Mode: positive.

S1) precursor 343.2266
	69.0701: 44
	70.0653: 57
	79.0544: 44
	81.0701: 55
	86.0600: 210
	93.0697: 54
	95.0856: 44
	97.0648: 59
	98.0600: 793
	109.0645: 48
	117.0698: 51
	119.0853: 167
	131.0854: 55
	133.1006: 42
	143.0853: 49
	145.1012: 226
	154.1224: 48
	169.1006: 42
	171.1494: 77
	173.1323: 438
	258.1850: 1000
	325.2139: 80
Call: Composition C22H31O3+; not identified further. This scan alone may not settle the call. tR 292 s.

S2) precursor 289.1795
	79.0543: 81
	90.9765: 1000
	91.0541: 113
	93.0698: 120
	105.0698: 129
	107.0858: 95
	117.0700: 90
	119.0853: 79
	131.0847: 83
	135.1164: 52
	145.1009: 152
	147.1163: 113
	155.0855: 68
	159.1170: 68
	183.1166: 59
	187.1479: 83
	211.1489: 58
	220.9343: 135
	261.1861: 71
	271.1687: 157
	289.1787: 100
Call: Composition C18H25O3+; not identified further. This scan alone may not settle the call. Some main peaks are unassigned, so the spectrum may be mixed. tR 299 s.

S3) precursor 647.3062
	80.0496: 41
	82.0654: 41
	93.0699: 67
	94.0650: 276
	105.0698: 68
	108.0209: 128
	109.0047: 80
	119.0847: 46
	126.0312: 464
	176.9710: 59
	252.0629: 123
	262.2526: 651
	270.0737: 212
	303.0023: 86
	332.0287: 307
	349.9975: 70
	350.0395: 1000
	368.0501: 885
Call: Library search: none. No formula scored well. Small ions: 105.0698 C8H9+, 94.0650 C6H8N+, 93.0699 C7H9+. tR 299 s.

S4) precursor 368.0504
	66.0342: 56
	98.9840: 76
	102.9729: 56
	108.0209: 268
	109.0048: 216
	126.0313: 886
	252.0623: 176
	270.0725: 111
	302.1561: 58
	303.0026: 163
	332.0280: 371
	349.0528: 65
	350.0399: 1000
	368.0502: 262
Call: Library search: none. Formula candidates: C13H16NNaO8P+ 0.70; C8H20NO11P2+ 0.28. Top candidate: [M+Na]+ of C13H16NO8P. Under C13H16NNaO8P+: assigned ions: 350.0399 C13H14NNaO7P+, 270.0725 C13H13NNaO4+, 66.0342 C4H4N+. Losses from the precursor: H2O to 350.0399, H3PO4 to 270.0725. tR 300 s.

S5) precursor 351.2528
	67.0545: 255 (C5H7+)
	81.0699: 360 (C6H9+)
	91.0542: 274 (C7H7+)
	93.0698: 331 (C7H9+)
	95.0854: 302 (C7H11+)
	105.0698: 306 (C8H9+)
	107.0854: 259 (C8H11+)
	119.0854: 509 (C9H11+)
	121.1010: 392 (C9H13+)
	133.1010: 440 (C10H13+)
	135.1166: 295 (C10H15+)
	145.1010: 207 (C11H13+)
	147.1166: 486 (C11H15+)
	149.1323: 256 (C11H17+)
	159.1167: 261 (C12H15+)
	161.1324: 944 (C12H17+)
	173.1322: 227 (C13H17+)
	175.1479: 556 (C13H19+)
	185.1322: 208 (C14H17+)
	241.1949: 566 (C18H25+)
	259.2055: 1000 (C18H27O+ (loss of C3H8O3))
	351.2526: 625 (C21H35O4+ precursor)
Call: Probably MG 18:4, C21H34O4, as [M+H]+. tR 324 s.

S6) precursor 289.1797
	67.0546: 118 (C5H7+)
	71.0858: 542 (C5H11+)
	79.0545: 122 (C6H7+)
	90.9766: 929
	91.0542: 130 (C7H7+)
	95.0855: 113 (C7H11+)
	99.0802: 288 (C6H11O+)
	105.0698: 277 (C8H9+)
	117.0696: 231 (C9H9+)
	129.0698: 168 (C10H9+)
	131.0854: 207 (C10H11+)
	133.1007: 134 (C10H13+)
	143.0855: 156 (C11H11+)
	145.1010: 665 (C11H13+)
	151.1115: 129 (C10H15O+)
	169.1014: 248 (C13H13+)
	173.0963: 384 (C12H13O+)
	220.9338: 200
	225.1637: 203 (C17H21+ (loss of CH2O2 + H2O))
	243.1742: 575 (C17H23O+ (loss of CH2O2))
	271.1686: 324 (C18H23O2+ (loss of H2O))
	289.1789: 1000 (C18H25O3+ precursor)
Call: Composition C18H25O3+; not identified further. tR 328 s.

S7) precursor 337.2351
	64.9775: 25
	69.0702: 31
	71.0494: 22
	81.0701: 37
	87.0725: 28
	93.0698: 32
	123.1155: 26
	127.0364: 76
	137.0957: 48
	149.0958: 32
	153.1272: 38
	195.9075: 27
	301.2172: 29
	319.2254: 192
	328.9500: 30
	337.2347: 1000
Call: Tentative composition C18H34NaO4+. This scan alone may not settle the call. tR 331 s.

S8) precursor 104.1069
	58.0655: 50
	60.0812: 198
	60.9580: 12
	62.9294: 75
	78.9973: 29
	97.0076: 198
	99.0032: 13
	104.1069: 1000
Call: [M]+ of C5H14NO: Choline, C[N+](C)(C)CCO. tR 331 s.

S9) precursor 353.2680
	67.0545: 660 (C5H7+)
	79.0543: 412 (C6H7+)
	81.0699: 1000 (C6H9+)
	93.0698: 770 (C7H9+)
	95.0854: 926 (C7H11+)
	105.0698: 224 (C8H9+)
	107.0854: 576 (C8H11+)
	109.1011: 378 (C8H13+)
	121.1010: 647 (C9H13+)
	131.0854: 302 (C10H11+)
	135.1166: 549 (C10H15+)
	145.1010: 256 (C11H13+)
	147.1167: 228 (C11H15+)
	149.1324: 409 (C11H17+)
	159.1168: 277 (C12H15+)
	161.1324: 190 (C12H17+)
	163.1480: 586 (C12H19+)
	173.1324: 314 (C13H17+)
	177.1634: 319 (C13H21+)
	233.2261: 218 (C17H29+)
	243.2105: 661 (C18H27+)
	261.2212: 814 (C18H29O+ (loss of C3H8O3))
Call: Tentatively the lipid MG 18:3 (C21H36O4, [M+H]+). tR 335 s.

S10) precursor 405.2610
	61.0869: 37
	75.9044: 35
	111.8993: 32
	195.0292: 34
	209.1152: 71 (C10H18NaO3+)
	229.0086: 36
	315.1928: 716 (C18H28NaO3+ (loss of C4H10O2))
	333.2055: 48
	369.2397: 320
	387.2493: 195 (C22H36NaO4+ (loss of H2O))
	405.2607: 1000 (C22H38NaO5+ precursor)
Call: Tentative composition C22H38NaO5+. This scan alone may not settle the call. tR 341 s.

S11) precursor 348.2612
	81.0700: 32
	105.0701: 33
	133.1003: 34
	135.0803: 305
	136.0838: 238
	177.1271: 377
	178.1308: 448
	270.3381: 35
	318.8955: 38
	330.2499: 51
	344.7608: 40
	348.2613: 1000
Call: Composition C22H35O3+; not identified further. What was isolated is the M+1 isotope of that ion. tR 342 s.

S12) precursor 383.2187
	105.9662: 41
	179.1428: 534 (C12H19O+)
	197.1527: 71 (C12H21O2+)
	365.2079: 143 (C22H30NaO3+ (loss of H2O))
	383.2190: 1000 (C22H32NaO4+ precursor)
Call: Tentative composition C22H32NaO4+. tR 343 s.

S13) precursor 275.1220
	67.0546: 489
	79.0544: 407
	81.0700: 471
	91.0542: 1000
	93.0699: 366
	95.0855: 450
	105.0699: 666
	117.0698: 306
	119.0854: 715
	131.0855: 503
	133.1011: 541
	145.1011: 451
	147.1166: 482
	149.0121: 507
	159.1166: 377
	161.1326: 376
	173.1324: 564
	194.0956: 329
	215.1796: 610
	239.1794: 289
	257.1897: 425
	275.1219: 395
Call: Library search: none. No formula scored well. Small ions: 173.1324 C13H17+, 161.1326 C12H17+, 159.1166 C12H15+, 147.1166 C11H15+, 145.1011 C11H13+, 133.1011 C10H13+, 131.0855 C10H11+, 119.0854 C9H11+, 117.0698 C9H9+, 105.0699 C8H9+, 95.0855 C7H11+, 93.0699 C7H9+, 91.0542 C7H7+, 81.0700 C6H9+, 79.0544 C6H7+, 67.0546 C5H7+. Often a marker: 91.0542 (benzyl or tropylium); isomers are possible. tR 343 s.

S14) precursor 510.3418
	104.1069: 1000 (C5H14NO+)
	132.1015: 159 (C6H14NO2+)
	510.3421: 351 (C28H48NO7+ precursor)
Call: [M+H]+ of C28H47NO7; probably LDGCC 18:4, CCC=CCC=CCC=CCC=CCCCCC(=O)OCC(O)COC(OCC[N+](C)(C)C)C(=O)[O-] or a near isomer. tR 346 s.
Chance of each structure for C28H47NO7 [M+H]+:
- LDGCC 18:4, CCC=CCC=CCC=CCC=CCCCCC(=O)OCC(O)COC(OCC[N+](C)(C)C)C(=O)[O-] 0.77
- not listed 0.23

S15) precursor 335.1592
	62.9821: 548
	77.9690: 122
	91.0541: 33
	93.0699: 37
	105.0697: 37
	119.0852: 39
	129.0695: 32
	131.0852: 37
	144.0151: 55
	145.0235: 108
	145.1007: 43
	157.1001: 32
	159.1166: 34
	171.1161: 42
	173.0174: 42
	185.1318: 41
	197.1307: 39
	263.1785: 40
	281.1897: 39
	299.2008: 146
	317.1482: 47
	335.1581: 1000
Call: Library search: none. No formula scored well. Small ions: 171.1161 C13H15+, 159.1166 C12H15+, 145.1007 C11H13+, 131.0852 C10H11+, 129.0695 C10H9+, 119.0852 C9H11+, 105.0697 C8H9+, 93.0699 C7H9+, 91.0541 C7H7+. tR 349 s.

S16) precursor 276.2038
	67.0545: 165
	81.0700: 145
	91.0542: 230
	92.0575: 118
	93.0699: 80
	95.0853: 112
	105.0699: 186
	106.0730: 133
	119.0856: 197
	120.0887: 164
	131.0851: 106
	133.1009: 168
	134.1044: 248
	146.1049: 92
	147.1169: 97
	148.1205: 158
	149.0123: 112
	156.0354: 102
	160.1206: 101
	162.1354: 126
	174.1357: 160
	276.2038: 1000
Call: Composition C18H27O2+; not identified further. What was isolated is the M+1 isotope of that ion. tR 350 s.

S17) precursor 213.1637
	50.8946: 17
	57.0704: 22 (C4H9+)
	69.0703: 31 (C5H9+)
	73.0649: 74
	88.0756: 30
	91.0539: 38 (C7H7+)
	93.0697: 40 (C7H9+)
	105.0696: 26 (C8H9+)
	117.0706: 31 (C9H9+ (loss of C7H12))
	129.0697: 129 (C10H9+ (loss of C6H12))
	131.0850: 34 (C10H11+ (loss of C6H10))
	133.1008: 33 (C10H13+ (loss of C6H8))
	139.0390: 87
	141.0545: 95
	143.0855: 116 (C11H11+ (loss of C5H10))
	145.1012: 55 (C11H13+ (loss of C5H8))
	151.0655: 26
	157.1010: 263 (C12H13+ (loss of C4H8))
	171.1169: 374 (C13H15+ (loss of C3H6))
	185.1329: 88 (C14H17+ (loss of C2H4))
	213.1636: 1000 (C16H21+ precursor)
Call: Tentative composition C16H21+. This scan alone may not settle the call. tR 351 s.

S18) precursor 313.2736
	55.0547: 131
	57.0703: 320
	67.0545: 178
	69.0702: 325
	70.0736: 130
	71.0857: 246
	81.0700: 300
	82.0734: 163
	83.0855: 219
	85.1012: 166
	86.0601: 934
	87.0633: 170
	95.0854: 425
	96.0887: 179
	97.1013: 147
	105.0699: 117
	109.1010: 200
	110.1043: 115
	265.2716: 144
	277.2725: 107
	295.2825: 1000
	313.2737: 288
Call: Composition C19H37O3+; not identified further. tR 355 s.

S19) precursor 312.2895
	55.0547: 112 (C4H7+)
	57.0704: 116 (C4H9+)
	67.0546: 169 (C5H7+)
	68.0498: 100 (C4H6N+)
	69.0702: 280 (C5H9+)
	79.0544: 128 (C6H7+)
	81.0700: 263 (C6H9+)
	83.0856: 182 (C6H11+)
	86.0601: 1000 (C4H8NO+)
	91.0542: 115 (C7H7+)
	93.0701: 98 (C7H9+)
	95.0855: 367 (C7H11+)
	97.1012: 121 (C7H13+)
	105.0701: 119 (C8H9+)
	107.0856: 93 (C8H11+)
	109.1012: 205 (C8H13+)
	119.0855: 116 (C9H11+)
	133.1014: 130 (C10H13+)
	147.1167: 97 (C11H15+)
	264.2682: 155 (C18H34N+ (loss of CH4O2))
	276.2678: 127 (C19H34N+ (loss of 2 H2O))
	294.2791: 912 (C19H36NO+ (loss of H2O))
Call: Tentatively the lipid SPB 19:2;O2 (C19H37NO2, [M+H]+). tR 356 s.

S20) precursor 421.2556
	147.0416: 47 (C7H8NaO2+)
	219.0991: 1000 (C11H16NaO3+)
	333.1681: 124 (C17H26NaO5+ (loss of C5H12O))
	361.1982: 88 (C19H30NaO5+ (loss of C3H8O))
	369.2396: 56
	385.2353: 103
	387.2507: 233
	403.2456: 131 (C22H36NaO5+ (loss of H2O))
	421.2569: 60 (C22H38NaO6+ precursor)
Call: Tentatively the lipid FA 21:3;O4 methyl ester (C22H38O6, [M+Na]+). tR 357 s.

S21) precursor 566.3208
	67.0546: 83 (C5H7+)
	69.0702: 46 (C5H9+)
	79.0543: 79 (C6H7+)
	81.0699: 114 (C6H9+)
	86.0965: 505 (C5H12N+)
	91.0543: 78 (C7H7+)
	93.0696: 69 (C7H9+)
	95.0856: 72 (C7H11+)
	104.1071: 311 (C5H14NO+)
	105.0698: 52 (C8H9+)
	119.0855: 56 (C9H11+)
	121.1009: 63 (C9H13+)
	146.9817: 1000 (C2H5NaO4P+)
	361.2724: 70 (C23H37O3+)
	383.2562: 222
	507.2477: 441 (C25H41NaO7P+ (loss of C3H9N))
	566.3196: 66 (C28H50NNaO7P+ precursor)
Call: Likely formula C28H50NO7P ([M+Na]+, ion C28H50NNaO7P+). tR 360 s.

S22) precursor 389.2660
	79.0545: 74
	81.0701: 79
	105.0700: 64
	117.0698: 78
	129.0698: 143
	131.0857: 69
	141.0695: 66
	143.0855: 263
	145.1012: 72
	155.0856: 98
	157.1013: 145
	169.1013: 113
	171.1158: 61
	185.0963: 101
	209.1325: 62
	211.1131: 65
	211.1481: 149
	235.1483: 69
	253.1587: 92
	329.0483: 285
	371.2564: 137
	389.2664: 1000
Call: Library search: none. No formula scored well. Losses from the precursor: H2O to 371.2564. Small ions: 169.1013 C13H13+, 157.1013 C12H13+, 155.0856 C12H11+, 145.1012 C11H13+, 143.0855 C11H11+, 141.0695 C11H9+, 131.0857 C10H11+, 129.0698 C10H9+, 117.0698 C9H9+, 105.0700 C8H9+, 81.0701 C6H9+, 79.0545 C6H7+. tR 360 s.

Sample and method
Source given for the study: environmental samples
Acquired on: Q Exactive
Study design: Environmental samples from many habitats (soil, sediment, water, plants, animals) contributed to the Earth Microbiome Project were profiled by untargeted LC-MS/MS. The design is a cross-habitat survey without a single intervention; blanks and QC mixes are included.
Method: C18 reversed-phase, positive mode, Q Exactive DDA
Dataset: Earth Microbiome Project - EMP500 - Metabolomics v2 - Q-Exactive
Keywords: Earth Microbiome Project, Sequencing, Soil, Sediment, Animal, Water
